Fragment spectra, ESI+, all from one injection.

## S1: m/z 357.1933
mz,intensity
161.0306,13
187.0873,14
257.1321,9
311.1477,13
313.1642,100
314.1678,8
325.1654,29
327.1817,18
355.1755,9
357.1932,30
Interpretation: Precursor loses CH2O to 327.1817, CH4O to 325.1654. RT 248 s.

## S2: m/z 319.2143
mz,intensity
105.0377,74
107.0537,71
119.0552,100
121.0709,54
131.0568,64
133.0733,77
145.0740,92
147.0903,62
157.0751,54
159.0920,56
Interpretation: Low-mass fragments fit 159.0920 C10H11N2+. Possible markers: 159.0920 (tryptophan immonium). RT 249 s.

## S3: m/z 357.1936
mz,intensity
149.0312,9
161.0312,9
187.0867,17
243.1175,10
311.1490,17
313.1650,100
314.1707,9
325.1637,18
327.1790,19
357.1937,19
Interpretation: Best ion formula, uncertain: C19H25N4O3+. This ion alone may not settle the call. RT 250 s.
Fragment ions: 187.0867 C11H11N2O+ (loss of C8H14N2O2) | 311.1490 C17H19N4O2+ (loss of C2H6O) | 313.1650 C17H21N4O2+ (loss of C2H4O) | 357.1937 precursor

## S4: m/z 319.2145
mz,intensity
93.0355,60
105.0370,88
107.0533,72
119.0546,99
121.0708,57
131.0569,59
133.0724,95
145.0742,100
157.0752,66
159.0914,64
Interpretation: Low-mass fragments fit 159.0914 C10H11N2+. Possible markers: 159.0914 (tryptophan immonium). RT 250 s.

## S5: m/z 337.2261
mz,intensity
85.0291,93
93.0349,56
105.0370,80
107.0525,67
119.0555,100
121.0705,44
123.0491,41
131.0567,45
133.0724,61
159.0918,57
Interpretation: Low-mass fragments fit 159.0918 C10H11N2+. Possible markers: 159.0918 (tryptophan immonium). RT 251 s.

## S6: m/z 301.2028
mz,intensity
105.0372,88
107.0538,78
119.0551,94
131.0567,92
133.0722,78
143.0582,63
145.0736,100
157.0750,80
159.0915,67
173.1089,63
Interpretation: Low-mass fragments fit 159.0915 C10H11N2+. Possible markers: 159.0915 (tryptophan immonium). RT 251 s.

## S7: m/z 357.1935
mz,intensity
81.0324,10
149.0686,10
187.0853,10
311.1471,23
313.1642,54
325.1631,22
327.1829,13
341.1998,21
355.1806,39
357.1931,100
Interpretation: Best ion formula, uncertain: C19H25N4O3+. This ion alone may not settle the call. RT 252 s.

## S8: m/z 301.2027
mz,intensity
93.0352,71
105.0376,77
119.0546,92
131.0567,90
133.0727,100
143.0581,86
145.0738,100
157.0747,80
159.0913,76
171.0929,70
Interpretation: Low-mass fragments fit 159.0913 C10H11N2+. Possible markers: 159.0913 (tryptophan immonium). RT 252 s.

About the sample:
Species: Sarcophyton glaucum
Mass spectrometer: maXis
Sample: method: C18 reverse phase, ESI positive, maXis; material: soft coral tissue, dried; latitude and longitude as deposited: 7.08 N, 134.26 E; extract: dichloromethane-methanol (1:1); genotype: clade F
Title: Sarcophyton coral samples from Palau
MassIVE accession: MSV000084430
